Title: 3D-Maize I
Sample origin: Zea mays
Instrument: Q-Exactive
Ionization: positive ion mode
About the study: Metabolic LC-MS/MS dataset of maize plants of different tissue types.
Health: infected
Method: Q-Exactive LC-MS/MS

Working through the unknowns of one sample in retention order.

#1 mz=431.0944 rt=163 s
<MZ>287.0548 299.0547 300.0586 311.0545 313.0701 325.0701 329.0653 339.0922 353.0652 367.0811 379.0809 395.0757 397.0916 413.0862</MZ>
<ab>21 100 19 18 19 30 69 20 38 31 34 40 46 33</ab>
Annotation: Candidate ion formulas, none certain: C23H13F2N4O3+, score 0.27.

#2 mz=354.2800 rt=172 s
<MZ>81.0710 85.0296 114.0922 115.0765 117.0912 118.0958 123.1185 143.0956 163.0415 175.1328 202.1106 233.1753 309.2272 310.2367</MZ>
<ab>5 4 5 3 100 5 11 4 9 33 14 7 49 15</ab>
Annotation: Small ions: 117.0912 C6H13O2+, 114.0922 C6H12NO+.

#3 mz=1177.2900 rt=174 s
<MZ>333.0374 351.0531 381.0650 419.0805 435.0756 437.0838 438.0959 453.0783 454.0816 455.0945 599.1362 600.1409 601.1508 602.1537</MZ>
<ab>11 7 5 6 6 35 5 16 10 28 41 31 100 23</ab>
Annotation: Ion formula probably C54H56NaO28+. The selected precursor is its M+2 isotope peak.

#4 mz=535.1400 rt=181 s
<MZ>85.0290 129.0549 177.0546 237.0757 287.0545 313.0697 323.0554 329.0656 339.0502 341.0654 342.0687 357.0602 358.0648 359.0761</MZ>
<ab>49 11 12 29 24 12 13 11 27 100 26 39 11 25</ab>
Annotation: Candidate ion formulas, none certain: C20H27N2O15+, score 0.30. Small ions: 129.0549 C6H9O3+, 85.0290 C4H5O2+.

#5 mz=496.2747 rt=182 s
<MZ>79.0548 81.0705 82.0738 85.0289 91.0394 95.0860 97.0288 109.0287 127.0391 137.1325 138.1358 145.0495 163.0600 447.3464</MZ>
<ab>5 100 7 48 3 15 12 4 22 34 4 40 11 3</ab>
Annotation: Tentatively Jasminoside N, CC(C)=CCCC(C)=CCOC1OC(COC2OC(CO)C(O)C(O)C2O)C(O)C(O)C1O or a related isomer (C22H38O11, [M+NH4]+). Class: Prenol lipids.
Peak formulas, by exact mass: 79.0548 C6H7+; 81.0705 C6H9+; 85.0289 C4H5O2+; 95.0860 C7H11+; 97.0288 C5H5O2+; 109.0287 C6H5O2+; 127.0391 C6H7O3+; 137.1325 C10H17+; 145.0495 C6H9O4+; 163.0600 C6H11O5+
Chance of each structure for C22H38O11 [M+NH4]+: Jasminoside N, CC(C)=CCCC(C)=CCOC1OC(COC2OC(CO)C(O)C(O)C2O)C(O)C(O)C1O, p=0.12; C=CC(C)(CCC=C(C)C)OC1OC(CO)C(OC2OC(CO)C(O)C(O)C2O)C(O)C1O, p=0.09; CC(C)=CCCC(C)=CCOC1OC(CO)C(OC2OC(CO)C(O)C(O)C2O)C(O)C1O, p=0.06; C=CC(C)(CCC=C(C)C)OC1OC(COC2OC(CO)C(O)C(O)C2O)C(O)C(O)C1O (in silico), p=0.03; not listed, p=0.70

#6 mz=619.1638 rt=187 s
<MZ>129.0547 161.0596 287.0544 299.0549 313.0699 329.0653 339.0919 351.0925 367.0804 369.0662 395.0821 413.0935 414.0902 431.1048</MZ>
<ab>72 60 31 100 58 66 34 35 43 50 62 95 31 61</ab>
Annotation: Likely formula C29H30O15 ([M+H]+, ion C29H31O15+). Class: Flavonoids. This scan alone may not settle the call.
Peak formulas, by exact mass: 129.0547 C6H9O3+; 161.0596 C10H9O2+; 287.0544 C15H11O6+; 299.0549 C16H11O6+; 313.0699 C17H13O6+; 329.0653 C17H13O7+; 339.0919 C12H19O11+; 351.0925 C13H19O11+; 367.0804 C20H15O7+; 369.0662 C12H17O13+; 395.0821 C14H19O13+; 413.0935 C14H21O14+; 431.1048 C14H23O15+

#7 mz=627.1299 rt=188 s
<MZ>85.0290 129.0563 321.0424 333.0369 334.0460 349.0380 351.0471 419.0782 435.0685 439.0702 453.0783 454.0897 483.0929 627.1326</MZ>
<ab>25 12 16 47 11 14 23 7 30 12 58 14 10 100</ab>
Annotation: Small ions: 85.0290 C4H5O2+.

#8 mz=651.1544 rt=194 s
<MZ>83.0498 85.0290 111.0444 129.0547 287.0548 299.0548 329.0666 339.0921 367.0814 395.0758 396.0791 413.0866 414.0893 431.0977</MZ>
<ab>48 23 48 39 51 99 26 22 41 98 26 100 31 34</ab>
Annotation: Likely formula C29H30O17 ([M+H]+, ion C29H31O17+). This scan alone may not settle the call.
Peak formulas, by exact mass: 83.0498 C5H7O+; 85.0290 C4H5O2+; 111.0444 C6H7O2+; 129.0547 C6H9O3+; 287.0548 C15H11O6+; 299.0548 C16H11O6+; 329.0666 C17H13O7+; 339.0921 C12H19O11+; 367.0814 C20H15O7+; 395.0758 C21H15O8+; 413.0866 C21H17O9+; 431.0977 C21H19O10+

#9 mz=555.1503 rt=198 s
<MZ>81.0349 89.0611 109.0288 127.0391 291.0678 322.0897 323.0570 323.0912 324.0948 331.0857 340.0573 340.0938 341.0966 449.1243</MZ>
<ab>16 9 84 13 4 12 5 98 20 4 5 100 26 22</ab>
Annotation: Small ions: 127.0391 C6H7O3+, 109.0288 C6H5O2+.

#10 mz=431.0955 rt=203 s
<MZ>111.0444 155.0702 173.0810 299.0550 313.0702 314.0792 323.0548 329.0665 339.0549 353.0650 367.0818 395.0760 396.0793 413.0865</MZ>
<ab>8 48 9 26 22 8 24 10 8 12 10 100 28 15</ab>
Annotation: Likely formula C21H18O10 ([M+H]+, ion C21H19O10+). Class: Flavonoids.
Peak formulas, by exact mass: 111.0444 C6H7O2+; 155.0702 C8H11O3+; 299.0550 C16H11O6+; 313.0702 C17H13O6+; 323.0548 C18H11O6+; 329.0665 C17H13O7+; 353.0650 C19H13O7+ loss of C2H6O3; 367.0818 C20H15O7+ loss of CH2O2 + H2O; 395.0760 C21H15O8+ loss of 2 H2O; 413.0865 C21H17O9+ loss of H2O
Chance of each structure for C21H18O10 [M+H]+: Derhamnosylmaysin, CC1OC(c2c(O)cc3oc(-c4ccc(O)c(O)c4)cc(=O)c3c2O)C(O)C(O)C1=O, p=0.12; not listed, p=0.88

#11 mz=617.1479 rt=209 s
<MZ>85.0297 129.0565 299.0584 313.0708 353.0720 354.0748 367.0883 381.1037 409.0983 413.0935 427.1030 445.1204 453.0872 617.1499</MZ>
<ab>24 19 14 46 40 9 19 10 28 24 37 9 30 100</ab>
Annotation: Tentatively 2''-O-rhamnosylisoorietin, CC1OC(OC2C(c3c(O)cc4oc(-c5ccc(O)c(O)c5)cc(=O)c4c3O)OC(CO)C(O)C2O)C(O)C(O)C1O or a related isomer (C27H30O15, [M+Na]+).
Peak formulas, by exact mass: 299.0584 C7H16NaO11+; 313.0708 C17H13O6+; 353.0720 C12H17O12+; 367.0883 C13H19O12+; 381.1037 C14H21O12+; 409.0983 C15H21O13+; 413.0935 C14H21O14+; 427.1030 C22H19O9+; 445.1204 C15H25O15+; 617.1499 precursor

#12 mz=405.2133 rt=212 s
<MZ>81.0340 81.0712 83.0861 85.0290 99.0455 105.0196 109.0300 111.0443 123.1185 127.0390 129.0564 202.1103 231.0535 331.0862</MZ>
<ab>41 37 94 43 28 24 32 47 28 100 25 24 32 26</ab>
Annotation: Likely formula C19H32O9 ([M+H]+, ion C19H33O9+).

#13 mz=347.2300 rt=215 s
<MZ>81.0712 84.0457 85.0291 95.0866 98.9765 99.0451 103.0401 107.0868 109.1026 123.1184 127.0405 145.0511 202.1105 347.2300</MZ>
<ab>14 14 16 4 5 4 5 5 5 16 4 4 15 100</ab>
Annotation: Small ions: 145.0511 C7H5N4+, 85.0291 C4H5O2+.

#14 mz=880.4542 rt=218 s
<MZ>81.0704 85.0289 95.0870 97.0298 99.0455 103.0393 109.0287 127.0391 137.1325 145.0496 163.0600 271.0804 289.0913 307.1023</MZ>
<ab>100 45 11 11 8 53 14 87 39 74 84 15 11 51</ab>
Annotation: Tentatively Nicotianoside Ib, C=CC(C)(CCC=C(C)CCC=C(C)CCC=C(C)COC1OC(CO)C(O)C(O)C1O)OC1OC(COC(=O)CC(=O)O)C(OC2OC(C)C(O)C(O)C2O)C(O)C1O or a related isomer (C41H66O19, [M+NH4]+).
Peak formulas, by exact mass: 81.0704 C6H9+; 85.0289 C4H5O2+; 103.0393 C4H7O3+; 109.0287 C6H5O2+; 127.0391 C6H7O3+; 137.1325 C10H17+; 145.0496 C6H9O4+; 163.0600 C6H11O5+; 271.0804 C12H15O7+; 289.0913 C12H17O8+; 307.1023 C12H19O9+

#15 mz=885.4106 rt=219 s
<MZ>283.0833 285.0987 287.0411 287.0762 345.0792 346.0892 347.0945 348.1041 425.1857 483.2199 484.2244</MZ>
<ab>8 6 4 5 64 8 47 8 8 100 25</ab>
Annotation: Tentatively Nicotianoside Ib, C=CC(C)(CCC=C(C)CCC=C(C)CCC=C(C)COC1OC(CO)C(O)C(O)C1O)OC1OC(COC(=O)CC(=O)O)C(OC2OC(C)C(O)C(O)C2O)C(O)C1O or a related isomer (C41H66O19, [M+Na]+). Another ion of the same compound would help confirm this.
Peak formulas, by exact mass: 287.0411 C11H11O9+; 287.0762 C12H15O8+; 345.0792 C12H18NaO10+; 347.0945 C12H20NaO10+; 483.2199 C22H36NaO10+

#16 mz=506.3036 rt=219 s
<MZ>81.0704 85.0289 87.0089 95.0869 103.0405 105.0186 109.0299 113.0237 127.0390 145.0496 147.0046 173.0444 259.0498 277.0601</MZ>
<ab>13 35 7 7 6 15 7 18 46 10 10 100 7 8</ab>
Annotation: Small ions: 127.0390 C6H7O3+, 113.0237 C5H5O3+, 105.0186 C3H5O4+, 85.0289 C4H5O2+, 81.0704 C6H9+.

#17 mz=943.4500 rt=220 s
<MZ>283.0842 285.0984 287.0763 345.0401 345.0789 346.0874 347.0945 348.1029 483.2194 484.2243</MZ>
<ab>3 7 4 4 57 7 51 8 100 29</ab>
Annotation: Tentatively C=CC(C)(CCC=C(C)C)OC1OC(COC(=O)CC(C)(O)CC(=O)O)C(O)C(O)C1O or a related isomer (C22H36O10, [2M+Na]+). Another ion of the same compound would help confirm this.
Peak formulas, by exact mass: 285.0984 C13H17O7+; 345.0789 C12H18NaO10+; 347.0945 C12H20NaO10+

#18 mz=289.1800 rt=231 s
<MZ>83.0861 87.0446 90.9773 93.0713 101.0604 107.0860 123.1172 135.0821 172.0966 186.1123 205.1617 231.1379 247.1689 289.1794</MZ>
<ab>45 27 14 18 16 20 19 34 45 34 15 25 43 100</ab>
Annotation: Precursor loses C2H2O to 247.1689. Small ions: 123.1172 C9H15+, 107.0860 C8H11+, 101.0604 C5H9O2+, 87.0446 C4H7O2+, 83.0861 C6H11+.

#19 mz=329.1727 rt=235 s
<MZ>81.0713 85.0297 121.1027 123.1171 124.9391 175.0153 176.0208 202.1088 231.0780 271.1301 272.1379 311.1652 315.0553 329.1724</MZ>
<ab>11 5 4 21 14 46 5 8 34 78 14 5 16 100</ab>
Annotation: Candidate ion formulas, none certain: C13H30O7P+, score 0.69. The first would be C13H29O7P as [M+H]+. Assuming C13H30O7P+: peaks explained: 271.1301 C10H24O6P+, 231.0780 C10H16O4P+, 175.0153 C6H8O4P+, 123.1171 C9H15+.

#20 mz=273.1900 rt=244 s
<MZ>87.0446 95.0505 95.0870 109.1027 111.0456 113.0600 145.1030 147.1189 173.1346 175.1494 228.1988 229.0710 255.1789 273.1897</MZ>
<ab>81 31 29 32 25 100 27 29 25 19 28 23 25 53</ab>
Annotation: Precursor loses H2O to 255.1789. Small ions: 113.0600 C6H9O2+, 87.0446 C4H7O2+.

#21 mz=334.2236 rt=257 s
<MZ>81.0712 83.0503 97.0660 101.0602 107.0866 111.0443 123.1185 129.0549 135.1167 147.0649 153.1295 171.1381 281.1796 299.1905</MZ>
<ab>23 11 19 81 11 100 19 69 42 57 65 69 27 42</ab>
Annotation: Candidate ion formulas, none certain: C16H32NO6+, score 0.44. Small ions: 171.1381 C10H19O2+, 135.1167 C10H15+, 129.0549 C6H9O3+, 111.0443 C6H7O2+, 101.0602 C5H9O2+.

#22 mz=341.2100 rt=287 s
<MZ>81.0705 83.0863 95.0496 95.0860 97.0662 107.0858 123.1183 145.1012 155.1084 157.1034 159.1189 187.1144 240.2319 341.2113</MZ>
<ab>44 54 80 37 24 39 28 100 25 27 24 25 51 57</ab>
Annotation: Small ions: 145.1012 C11H13+, 107.0858 C8H11+, 95.0860 C7H11+, 95.0496 C6H7O+, 83.0863 C6H11+, 81.0705 C6H9+.

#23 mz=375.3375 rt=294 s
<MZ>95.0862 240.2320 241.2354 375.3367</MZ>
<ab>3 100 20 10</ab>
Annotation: Candidate ion formulas, none certain: C24H43N2O+, score 0.54. The first would be C24H42N2O as [M+H]+.

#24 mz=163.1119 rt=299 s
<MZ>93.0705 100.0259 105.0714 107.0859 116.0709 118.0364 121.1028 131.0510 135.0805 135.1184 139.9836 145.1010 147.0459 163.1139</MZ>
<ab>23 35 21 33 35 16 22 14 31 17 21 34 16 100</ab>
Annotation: Precursor loses H2O to 145.1010, C2H4 to 135.0805. Small ions: 145.1010 C11H13+, 135.0805 C9H11O+, 107.0859 C8H11+, 93.0705 C7H9+.

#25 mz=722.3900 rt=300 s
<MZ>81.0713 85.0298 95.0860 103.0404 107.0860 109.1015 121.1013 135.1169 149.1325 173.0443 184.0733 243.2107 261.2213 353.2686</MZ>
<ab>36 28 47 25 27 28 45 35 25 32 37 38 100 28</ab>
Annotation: Small ions: 149.1325 C11H17+, 135.1169 C10H15+, 121.1013 C9H13+, 109.1015 C8H13+, 107.0860 C8H11+, 95.0860 C7H11+.

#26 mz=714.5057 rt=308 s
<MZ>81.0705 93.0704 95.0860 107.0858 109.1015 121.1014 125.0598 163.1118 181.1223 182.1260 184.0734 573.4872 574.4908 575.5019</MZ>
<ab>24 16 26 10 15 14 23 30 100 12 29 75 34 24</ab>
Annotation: Composition C39H73NO8P+; not identified further. Class: Glycerophospholipids. This scan alone may not settle the call.
Peak formulas, by exact mass: 81.0705 C6H9+; 93.0704 C7H9+; 95.0860 C7H11+; 107.0858 C8H11+; 109.1015 C8H13+; 121.1014 C9H13+; 125.0598 C7H9O2+; 163.1118 C11H15O+; 181.1223 C11H17O2+; 184.0734 C5H15NO4P+; 573.4872 C37H65O4+; 575.5019 C37H67O4+

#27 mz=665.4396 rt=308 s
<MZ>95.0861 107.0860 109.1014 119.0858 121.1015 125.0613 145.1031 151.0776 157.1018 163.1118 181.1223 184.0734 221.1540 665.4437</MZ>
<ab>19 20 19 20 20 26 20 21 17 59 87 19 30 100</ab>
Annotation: Small ions: 157.1018 C12H13+, 121.1015 C9H13+, 119.0858 C9H11+, 109.1014 C8H13+, 107.0860 C8H11+, 95.0861 C7H11+.

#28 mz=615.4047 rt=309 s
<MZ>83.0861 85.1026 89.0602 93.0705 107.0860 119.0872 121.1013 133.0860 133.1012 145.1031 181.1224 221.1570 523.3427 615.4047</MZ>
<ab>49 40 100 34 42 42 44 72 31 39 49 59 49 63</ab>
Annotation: Small ions: 133.1012 C10H13+, 133.0860 C6H13O3+, 121.1013 C9H13+, 107.0860 C8H11+, 93.0705 C7H9+, 89.0602 C4H9O2+, 83.0861 C6H11+. Often a marker: 133.0860 (polyethylene glycol unit), 89.0602 (polyethylene glycol unit); isomers are possible.

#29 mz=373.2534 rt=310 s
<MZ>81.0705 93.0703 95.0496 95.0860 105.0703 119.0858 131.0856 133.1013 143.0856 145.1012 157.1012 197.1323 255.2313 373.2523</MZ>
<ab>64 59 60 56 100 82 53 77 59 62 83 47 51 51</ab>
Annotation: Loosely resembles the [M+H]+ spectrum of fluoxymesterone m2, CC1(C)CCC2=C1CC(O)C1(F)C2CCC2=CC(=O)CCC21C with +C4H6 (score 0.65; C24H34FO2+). Candidate ion formulas, none certain: C27H33O+, score 0.71. Assuming C27H33O+: assigned ions: 197.1323 C15H17+, 157.1012 C12H13+, 145.1012 C11H13+, 143.0856 C11H11+, 133.1013 C10H13+, 131.0856 C10H11+, 119.0858 C9H11+, 105.0703 C8H9+, 95.0860 C7H11+, 95.0496 C6H7O+, 93.0703 C7H9+, 81.0705 C6H9+.
